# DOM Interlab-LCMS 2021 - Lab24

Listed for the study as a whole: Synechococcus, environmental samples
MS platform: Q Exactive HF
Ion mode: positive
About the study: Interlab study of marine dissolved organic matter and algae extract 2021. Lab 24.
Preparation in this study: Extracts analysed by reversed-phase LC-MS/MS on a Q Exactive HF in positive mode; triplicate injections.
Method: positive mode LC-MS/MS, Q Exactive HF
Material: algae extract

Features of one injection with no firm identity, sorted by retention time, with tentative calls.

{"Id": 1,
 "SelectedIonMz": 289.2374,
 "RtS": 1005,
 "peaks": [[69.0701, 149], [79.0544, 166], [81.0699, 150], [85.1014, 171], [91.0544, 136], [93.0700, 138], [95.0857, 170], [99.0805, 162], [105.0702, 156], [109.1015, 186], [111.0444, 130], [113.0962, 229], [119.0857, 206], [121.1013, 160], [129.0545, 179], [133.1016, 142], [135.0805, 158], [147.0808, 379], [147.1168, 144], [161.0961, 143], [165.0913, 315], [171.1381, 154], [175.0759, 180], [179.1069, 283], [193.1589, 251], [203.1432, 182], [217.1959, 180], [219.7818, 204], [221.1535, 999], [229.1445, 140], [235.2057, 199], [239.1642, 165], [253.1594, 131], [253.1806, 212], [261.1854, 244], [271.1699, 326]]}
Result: Tentative composition C16H33O4+. This spectrum alone may not be enough to confirm it.

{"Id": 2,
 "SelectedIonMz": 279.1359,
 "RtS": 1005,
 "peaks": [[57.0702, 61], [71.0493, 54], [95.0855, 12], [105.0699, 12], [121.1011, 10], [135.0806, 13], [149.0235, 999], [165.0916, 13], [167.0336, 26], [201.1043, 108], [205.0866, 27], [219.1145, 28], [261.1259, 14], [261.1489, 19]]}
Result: Tentative composition C13H24ClO4+. This ion alone may not settle the call.

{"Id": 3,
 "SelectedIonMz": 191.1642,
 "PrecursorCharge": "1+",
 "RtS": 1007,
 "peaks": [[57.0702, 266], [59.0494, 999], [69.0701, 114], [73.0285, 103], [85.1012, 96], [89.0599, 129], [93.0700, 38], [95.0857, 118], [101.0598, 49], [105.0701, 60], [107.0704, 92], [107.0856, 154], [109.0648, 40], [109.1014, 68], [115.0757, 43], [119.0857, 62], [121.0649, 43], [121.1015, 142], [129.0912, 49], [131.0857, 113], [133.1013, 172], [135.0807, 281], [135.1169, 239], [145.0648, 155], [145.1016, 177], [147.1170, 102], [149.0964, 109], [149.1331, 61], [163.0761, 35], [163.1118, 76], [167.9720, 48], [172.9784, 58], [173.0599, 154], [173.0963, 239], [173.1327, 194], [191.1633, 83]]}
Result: C10H23O3+; most likely C10H22O3 as [M+H]+. No structure assigned. (p = 0.82).
Structure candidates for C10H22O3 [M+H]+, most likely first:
  1-(1-butoxypropan-2-yloxy)propan-2-ol, CCCCOCC(C)OCC(C)O: 0.18
  something else: 0.82
Peak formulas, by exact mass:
  191.1633 C10H23O3+ precursor
  129.0912 C7H13O2+ (loss of C3H10O)
  109.1014 C8H13+ (loss of C2H10O3)
  107.0856 C8H11+ (loss of C2H12O3)
  107.0704 C4H11O3+ (loss of C6H12)
  101.0598 C5H9O2+ (loss of C5H14O)
  95.0857 C7H11+ (loss of C3H12O3)
  89.0599 C4H9O2+ (loss of C6H14O)
  85.1012 C6H13+ (loss of C4H10O3)
  73.0285 C3H5O2+ (loss of C7H18O)
  69.0701 C5H9+ (loss of C5H14O3)
  59.0494 C3H7O+ (loss of C7H16O2)
  57.0702 C4H9+ (loss of C6H14O3)

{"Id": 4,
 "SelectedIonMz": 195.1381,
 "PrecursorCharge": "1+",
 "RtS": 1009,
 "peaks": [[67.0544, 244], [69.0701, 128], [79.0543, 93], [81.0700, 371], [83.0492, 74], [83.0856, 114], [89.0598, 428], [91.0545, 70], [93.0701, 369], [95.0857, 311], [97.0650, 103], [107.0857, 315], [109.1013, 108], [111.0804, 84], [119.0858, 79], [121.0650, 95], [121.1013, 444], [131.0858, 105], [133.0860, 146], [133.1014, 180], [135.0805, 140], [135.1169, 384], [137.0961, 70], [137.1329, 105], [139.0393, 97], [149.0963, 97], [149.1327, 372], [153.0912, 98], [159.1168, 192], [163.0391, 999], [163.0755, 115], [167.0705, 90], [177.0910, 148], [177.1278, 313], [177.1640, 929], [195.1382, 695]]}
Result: Ion formula C12H19O2+; adduct and structure open. (p = 1.00).
Peak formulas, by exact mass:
  195.1382 C12H19O2+ precursor
  177.1278 C12H17O+ (loss of H2O)
  159.1168 C12H15+ (loss of 2 H2O)
  153.0912 C9H13O2+ (loss of C3H6)
  149.1327 C11H17+ (loss of CH2O2)
  149.0963 C10H13O+ (loss of C2H6O)
  137.1329 C10H17+ (loss of C2H2O2)
  137.0961 C9H13O+ (loss of C3H6O)
  135.1169 C10H15+ (loss of C2H4O2)
  135.0805 C9H11O+ (loss of C3H8O)
  133.1014 C10H13+ (loss of C2H6O2)
  131.0858 C10H11+ (loss of C2H8O2)
  121.0650 C8H9O+ (loss of C4H10O)
  119.0858 C9H11+ (loss of C3H8O2)
  111.0804 C7H11O+ (loss of C5H8O)
  109.1013 C8H13+ (loss of C4H6O2)
  107.0857 C8H11+ (loss of C4H8O2)
  97.0650 C6H9O+ (loss of C6H10O)
  95.0857 C7H11+ (loss of C5H8O2)
  93.0701 C7H9+ (loss of C5H10O2)
  91.0545 C7H7+ (loss of C5H12O2)
  83.0856 C6H11+ (loss of C6H8O2)
  83.0492 C5H7O+ (loss of C7H12O)
  81.0700 C6H9+ (loss of C6H10O2)
  79.0543 C6H7+ (loss of C6H12O2)
  69.0701 C5H9+ (loss of C7H10O2)
  67.0544 C5H7+ (loss of C7H12O2)

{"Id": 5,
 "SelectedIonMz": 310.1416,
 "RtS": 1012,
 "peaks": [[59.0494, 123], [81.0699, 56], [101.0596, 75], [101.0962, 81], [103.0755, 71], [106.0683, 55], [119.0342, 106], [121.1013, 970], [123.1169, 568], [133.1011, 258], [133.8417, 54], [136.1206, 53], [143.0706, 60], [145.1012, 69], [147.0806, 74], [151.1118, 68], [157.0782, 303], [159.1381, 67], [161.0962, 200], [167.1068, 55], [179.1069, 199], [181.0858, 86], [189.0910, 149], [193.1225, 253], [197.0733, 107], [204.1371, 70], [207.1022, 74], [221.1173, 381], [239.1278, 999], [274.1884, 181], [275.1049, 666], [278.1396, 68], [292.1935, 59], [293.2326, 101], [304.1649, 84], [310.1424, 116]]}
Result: Precursor loses H2O + NH3 to 275.1049. Small ions: 167.1068 C10H15O2+, 159.1381 C9H19O2+, 151.1118 C10H15O+, 145.1012 C11H13+, 143.0706 C7H11O3+, 133.1011 C10H13+, 123.1169 C9H15+, 119.0342 C4H7O4+, 103.0755 C5H11O2+, 101.0962 C6H13O+, 101.0596 C5H9O2+, 81.0699 C6H9+, 59.0494 C3H7O+. No formula scored well. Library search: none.

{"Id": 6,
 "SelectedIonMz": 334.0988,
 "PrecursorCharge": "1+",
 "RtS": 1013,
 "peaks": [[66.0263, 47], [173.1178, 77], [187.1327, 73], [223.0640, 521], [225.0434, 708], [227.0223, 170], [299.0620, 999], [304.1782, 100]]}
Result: Likely siloxane background ion. (p = 0.95)

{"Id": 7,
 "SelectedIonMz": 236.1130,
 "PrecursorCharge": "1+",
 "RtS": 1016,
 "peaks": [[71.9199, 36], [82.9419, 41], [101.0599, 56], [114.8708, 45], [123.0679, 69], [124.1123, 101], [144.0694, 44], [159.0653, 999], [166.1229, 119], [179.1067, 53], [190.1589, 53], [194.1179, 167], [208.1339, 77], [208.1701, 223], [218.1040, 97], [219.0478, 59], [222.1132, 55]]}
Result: C9H18NO6+; most likely C9H14O6 as [M+NH4]+. No structure assigned. This scan alone may not settle the call. (p = 0.89).
Structure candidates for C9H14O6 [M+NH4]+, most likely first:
  triacetin, CC(=O)OCC(COC(C)=O)OC(C)=O: 0.29
  1,1-diacetyloxypropan-2-yl acetate, CC(=O)OC(C)C(OC(C)=O)OC(C)=O: 0.08
  something else: 0.63
Peak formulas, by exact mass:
  159.0653 C7H11O4+ (loss of C2H7NO2)
  101.0599 C5H9O2+ (loss of C4H9NO4)

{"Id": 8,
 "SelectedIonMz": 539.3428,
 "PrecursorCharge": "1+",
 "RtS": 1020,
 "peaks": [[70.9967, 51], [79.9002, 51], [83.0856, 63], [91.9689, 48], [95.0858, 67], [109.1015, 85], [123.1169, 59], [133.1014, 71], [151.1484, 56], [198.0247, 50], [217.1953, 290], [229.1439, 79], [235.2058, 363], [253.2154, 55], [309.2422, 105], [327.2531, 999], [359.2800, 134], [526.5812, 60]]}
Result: Precursor loses C6H12O6 to 359.2800. Small ions: 151.1484 C11H19+, 133.1014 C10H13+, 123.1169 C9H15+, 109.1015 C8H13+, 95.0858 C7H11+, 83.0856 C6H11+. No formula scored well. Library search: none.

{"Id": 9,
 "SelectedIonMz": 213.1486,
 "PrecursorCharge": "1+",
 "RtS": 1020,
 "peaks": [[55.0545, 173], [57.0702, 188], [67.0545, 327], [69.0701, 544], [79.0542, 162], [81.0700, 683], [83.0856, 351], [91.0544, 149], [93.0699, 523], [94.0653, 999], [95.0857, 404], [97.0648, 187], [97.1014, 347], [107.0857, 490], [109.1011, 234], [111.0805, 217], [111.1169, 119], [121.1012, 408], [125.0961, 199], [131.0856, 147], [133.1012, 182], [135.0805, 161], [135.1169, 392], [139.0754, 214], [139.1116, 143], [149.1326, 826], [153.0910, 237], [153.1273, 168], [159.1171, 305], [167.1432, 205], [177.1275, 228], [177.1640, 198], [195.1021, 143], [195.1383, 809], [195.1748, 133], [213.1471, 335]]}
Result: Ion formula C12H21O3+; adduct and structure open. Possibly formed in the source. (p = 1.00).
Peak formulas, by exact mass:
  213.1471 C12H21O3+ precursor
  195.1383 C12H19O2+ (loss of H2O)
  177.1275 C12H17O+ (loss of 2 H2O)
  167.1432 C11H19O+ (loss of CH2O2)
  159.1171 C12H15+ (loss of 3 H2O)
  153.1273 C10H17O+ (loss of C2H4O2)
  153.0910 C9H13O2+ (loss of C3H8O)
  149.1326 C11H17+ (loss of CH2O2 + H2O)
  139.1116 C9H15O+ (loss of C3H6O2)
  139.0754 C8H11O2+ (loss of C4H10O)
  135.1169 C10H15+ (loss of C2H6O3)
  135.0805 C9H11O+ (loss of C3H10O2)
  133.1012 C10H13+ (loss of C2H8O3)
  131.0856 C10H11+ (loss of C2H10O3)
  125.0961 C8H13O+ (loss of C4H8O2)
  111.1169 C8H15+ (loss of C4H6O3)
  111.0805 C7H11O+ (loss of C5H10O2)
  109.1011 C8H13+ (loss of C4H8O3)
  107.0857 C8H11+ (loss of C4H10O3)
  97.1014 C7H13+ (loss of C5H8O3)
  97.0648 C6H9O+ (loss of C6H12O2)
  95.0857 C7H11+ (loss of C5H10O3)
  93.0699 C7H9+ (loss of C5H12O3)
  91.0544 C7H7+ (loss of C5H14O3)
  83.0856 C6H11+ (loss of C6H10O3)
  81.0700 C6H9+ (loss of C6H12O3)
  79.0542 C6H7+ (loss of C6H14O3)
  69.0701 C5H9+ (loss of C7H12O3)
  67.0545 C5H7+ (loss of C7H14O3)
  57.0702 C4H9+ (loss of C8H12O3)
  55.0545 C4H7+ (loss of C8H14O3)

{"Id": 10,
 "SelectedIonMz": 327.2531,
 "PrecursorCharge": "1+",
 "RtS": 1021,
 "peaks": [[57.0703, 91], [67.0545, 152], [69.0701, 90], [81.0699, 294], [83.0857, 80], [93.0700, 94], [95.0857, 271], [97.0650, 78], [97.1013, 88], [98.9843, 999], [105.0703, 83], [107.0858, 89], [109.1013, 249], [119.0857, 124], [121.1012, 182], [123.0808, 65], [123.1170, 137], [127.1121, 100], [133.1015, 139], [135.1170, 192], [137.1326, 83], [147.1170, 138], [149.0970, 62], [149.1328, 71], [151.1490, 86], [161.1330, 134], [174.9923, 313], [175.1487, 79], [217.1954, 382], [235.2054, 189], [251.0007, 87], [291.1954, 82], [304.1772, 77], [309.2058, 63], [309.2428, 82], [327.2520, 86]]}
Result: Ion formula C19H35O4+; adduct and structure open. (p = 0.99).
Peak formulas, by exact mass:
  327.2520 C19H35O4+ precursor
  309.2428 C19H33O3+ (loss of H2O)
  235.2054 C16H27O+ (loss of C3H8O3)
  217.1954 C16H25+ (loss of C3H10O4)
  175.1487 C13H19+ (loss of C6H16O4)
  161.1330 C12H17+ (loss of C7H18O4)
  151.1490 C11H19+ (loss of C8H16O4)
  149.1328 C11H17+ (loss of C8H18O4)
  149.0970 C10H13O+ (loss of C9H22O3)
  147.1170 C11H15+ (loss of C8H20O4)
  137.1326 C10H17+ (loss of C9H18O4)
  135.1170 C10H15+ (loss of C9H20O4)
  133.1015 C10H13+ (loss of C9H22O4)
  127.1121 C8H15O+
  123.1170 C9H15+
  123.0808 C8H11O+
  119.0857 C9H11+
  109.1013 C8H13+
  107.0858 C8H11+
  105.0703 C8H9+
  97.1013 C7H13+
  97.0650 C6H9O+
  95.0857 C7H11+
  93.0700 C7H9+
  83.0857 C6H11+
  81.0699 C6H9+
  69.0701 C5H9+
  67.0545 C5H7+
  57.0703 C4H9+

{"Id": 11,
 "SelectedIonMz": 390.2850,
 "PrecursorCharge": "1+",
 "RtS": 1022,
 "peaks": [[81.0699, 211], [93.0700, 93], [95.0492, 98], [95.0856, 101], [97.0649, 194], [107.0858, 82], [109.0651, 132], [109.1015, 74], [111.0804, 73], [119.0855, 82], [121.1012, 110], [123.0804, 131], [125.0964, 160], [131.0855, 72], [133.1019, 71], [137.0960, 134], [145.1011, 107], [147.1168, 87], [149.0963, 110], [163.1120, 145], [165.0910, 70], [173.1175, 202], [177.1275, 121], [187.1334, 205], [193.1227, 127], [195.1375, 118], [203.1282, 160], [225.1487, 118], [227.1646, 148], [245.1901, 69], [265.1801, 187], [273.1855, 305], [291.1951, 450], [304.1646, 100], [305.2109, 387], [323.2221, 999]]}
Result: C20H40NO6+; most likely C20H36O6 as [M+NH4]+. No structure assigned. (p = 0.88).
Peak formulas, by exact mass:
  323.2221 C19H31O4+ (loss of CH9NO2)
  305.2109 C19H29O3+ (loss of CH11NO3)
  291.1951 C18H27O3+ (loss of C2H13NO3)
  273.1855 C18H25O2+ (loss of C2H15NO4)
  245.1901 C17H25O+ (loss of C3H15NO5)
  227.1646 C13H23O3+ (loss of C7H17NO3)
  203.1282 C10H19O4+ (loss of C10H21NO2)
  195.1375 C12H19O2+ (loss of C8H21NO4)
  193.1227 C12H17O2+ (loss of C8H23NO4)
  187.1334 C10H19O3+
  177.1275 C12H17O+
  173.1175 C9H17O3+
  165.0910 C10H13O2+
  163.1120 C11H15O+
  149.0963 C10H13O+
  147.1168 C11H15+
  145.1011 C11H13+
  137.0960 C9H13O+
  133.1019 C10H13+
  131.0855 C10H11+
  125.0964 C8H13O+
  123.0804 C8H11O+
  119.0855 C9H11+
  111.0804 C7H11O+
  109.1015 C8H13+
  109.0651 C7H9O+
  107.0858 C8H11+
  97.0649 C6H9O+
  95.0856 C7H11+
  95.0492 C6H7O+
  93.0700 C7H9+
  81.0699 C6H9+

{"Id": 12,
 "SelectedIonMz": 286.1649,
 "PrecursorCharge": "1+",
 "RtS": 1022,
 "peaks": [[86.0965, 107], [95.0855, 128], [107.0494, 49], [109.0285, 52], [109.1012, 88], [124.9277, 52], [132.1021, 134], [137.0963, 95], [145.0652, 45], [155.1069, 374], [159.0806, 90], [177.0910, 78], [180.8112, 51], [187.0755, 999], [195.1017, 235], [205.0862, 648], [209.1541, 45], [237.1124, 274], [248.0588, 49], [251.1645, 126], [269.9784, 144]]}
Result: Tentative composition C14H24NO5+. (p = 0.68).
Peak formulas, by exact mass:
  237.1124 C13H17O4+ (loss of CH7NO)
  209.1541 C13H21O2+ (loss of CH3NO3)
  205.0862 C12H13O3+ (loss of C2H11NO2)
  195.1017 C11H15O3+ (loss of C3H9NO2)
  187.0755 C12H11O2+ (loss of C2H13NO3)
  177.0910 C11H13O2+ (loss of C3H11NO3)
  159.0806 C11H11O+ (loss of C3H13NO4)
  155.1069 C9H15O2+ (loss of C5H9NO3)
  145.0652 C10H9O+ (loss of C4H15NO4)
  137.0963 C9H13O+ (loss of C5H11NO4)
  132.1021 C6H14NO2+ (loss of C8H10O3)
  109.1012 C8H13+ (loss of C6H11NO5)
  109.0285 C6H5O2+ (loss of C8H19NO3)
  107.0494 C7H7O+ (loss of C7H17NO4)
  95.0855 C7H11+ (loss of C7H13NO5)
  86.0965 C5H12N+

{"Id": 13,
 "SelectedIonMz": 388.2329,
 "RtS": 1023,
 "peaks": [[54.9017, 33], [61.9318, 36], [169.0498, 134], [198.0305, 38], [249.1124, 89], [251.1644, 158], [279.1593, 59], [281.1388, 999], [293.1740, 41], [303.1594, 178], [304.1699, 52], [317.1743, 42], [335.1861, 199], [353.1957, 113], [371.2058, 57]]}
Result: C19H34NO7+; most likely C19H30O7 as [M+NH4]+. No structure assigned. Some main peaks are unassigned, so the spectrum may be mixed.

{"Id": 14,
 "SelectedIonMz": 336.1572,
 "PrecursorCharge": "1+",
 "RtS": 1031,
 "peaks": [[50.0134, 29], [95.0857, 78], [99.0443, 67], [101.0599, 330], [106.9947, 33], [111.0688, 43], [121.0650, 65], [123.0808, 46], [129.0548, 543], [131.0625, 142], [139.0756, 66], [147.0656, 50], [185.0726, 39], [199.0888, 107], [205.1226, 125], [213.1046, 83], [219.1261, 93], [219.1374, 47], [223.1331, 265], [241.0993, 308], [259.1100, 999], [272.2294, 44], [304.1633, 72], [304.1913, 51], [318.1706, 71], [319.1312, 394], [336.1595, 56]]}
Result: C15H27ClNO5+; most likely C15H23ClO5 as [M+NH4]+. No structure assigned. (p = 0.77).
Peak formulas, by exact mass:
  336.1595 C15H27ClNO5+ precursor
  319.1312 C15H24ClO5+ (loss of NH3)
  259.1100 C13H20ClO3+ (loss of C2H7NO2)
  241.0993 C13H18ClO2+ (loss of C2H9NO3)
  223.1331 C13H19O3+ (loss of C2H8ClNO2)
  219.1374 C14H19O2+ (loss of CH8ClNO3)
  213.1046 C12H18ClO+ (loss of C3H9NO4)
  205.1226 C13H17O2+ (loss of C2H10ClNO3)
  199.0888 C11H16ClO+ (loss of C4H11NO4)
  147.0656 C6H11O4+ (loss of C9H16ClNO)
  139.0756 C8H11O2+ (loss of C7H16ClNO3)
  131.0625 C7H12Cl+
  129.0548 C6H9O3+
  123.0808 C8H11O+
  121.0650 C8H9O+
  101.0599 C5H9O2+
  99.0443 C5H7O2+
  95.0857 C7H11+

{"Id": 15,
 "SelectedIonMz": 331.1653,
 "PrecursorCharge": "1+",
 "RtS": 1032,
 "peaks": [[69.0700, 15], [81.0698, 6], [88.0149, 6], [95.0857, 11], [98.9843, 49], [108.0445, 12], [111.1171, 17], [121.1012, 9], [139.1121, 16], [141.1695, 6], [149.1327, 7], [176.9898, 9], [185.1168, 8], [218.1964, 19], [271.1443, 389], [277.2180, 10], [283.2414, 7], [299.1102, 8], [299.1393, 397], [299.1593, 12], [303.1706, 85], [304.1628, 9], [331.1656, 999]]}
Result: C18H23N2O4+; most likely C18H22N2O4 as [M+H]+. No structure assigned. (p = 0.89).
Structure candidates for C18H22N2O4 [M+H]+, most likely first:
  CCC1=C(C)C(=O)NC1=Cc1[nH]c(C=O)c(CCC(=O)OC)c1C: 0.06
  CCC1=C(C)C(=Cc2[nH]c(C=O)c(CCC(=O)OC)c2C)NC1=O: 0.04
  something else: 0.90
Peak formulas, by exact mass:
  331.1656 C18H23N2O4+ precursor
  303.1706 C17H23N2O3+ (loss of CO)
  299.1393 C17H19N2O3+ (loss of CH4O)
  271.1443 C16H19N2O2+ (loss of C2H4O2)
  139.1121 C9H15O+ (loss of C9H8N2O3)
  111.1171 C8H15+

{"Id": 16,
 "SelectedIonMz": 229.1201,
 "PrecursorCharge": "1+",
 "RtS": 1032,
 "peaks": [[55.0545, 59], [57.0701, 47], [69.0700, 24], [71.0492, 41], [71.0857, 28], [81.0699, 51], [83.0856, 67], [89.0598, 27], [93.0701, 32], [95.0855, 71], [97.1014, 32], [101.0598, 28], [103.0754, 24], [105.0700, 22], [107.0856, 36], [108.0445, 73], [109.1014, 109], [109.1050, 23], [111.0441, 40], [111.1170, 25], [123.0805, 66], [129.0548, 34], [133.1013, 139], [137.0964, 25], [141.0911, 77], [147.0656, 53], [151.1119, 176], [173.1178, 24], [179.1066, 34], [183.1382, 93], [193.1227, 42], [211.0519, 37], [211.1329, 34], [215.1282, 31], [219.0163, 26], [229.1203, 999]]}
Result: Tentative composition C10H22KO3+. This ion alone may not settle the call.
